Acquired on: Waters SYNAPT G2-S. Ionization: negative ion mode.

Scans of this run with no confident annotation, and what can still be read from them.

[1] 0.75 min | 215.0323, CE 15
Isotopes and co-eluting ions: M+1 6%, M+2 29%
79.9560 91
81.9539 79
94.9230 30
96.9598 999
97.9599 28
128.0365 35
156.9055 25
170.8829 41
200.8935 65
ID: Best ion formula, uncertain: C6H12ClO6-. This ion alone may not settle the call. Much of the strong signal is not assigned to this ion.

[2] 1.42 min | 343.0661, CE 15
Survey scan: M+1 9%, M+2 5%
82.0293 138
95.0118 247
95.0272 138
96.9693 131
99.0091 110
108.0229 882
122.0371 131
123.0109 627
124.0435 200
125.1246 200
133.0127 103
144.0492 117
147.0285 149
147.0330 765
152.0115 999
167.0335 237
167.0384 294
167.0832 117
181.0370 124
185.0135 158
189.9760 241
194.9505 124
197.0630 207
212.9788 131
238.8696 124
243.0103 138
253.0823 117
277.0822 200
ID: Best ion formula, uncertain: C14H15O10-. A better scan would help confirm this. Much of the strong signal is not assigned to this ion.

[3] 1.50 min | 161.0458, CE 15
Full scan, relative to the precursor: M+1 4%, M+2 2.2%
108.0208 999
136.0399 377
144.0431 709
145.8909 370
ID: Best ion formula, uncertain: C6H9O5-.
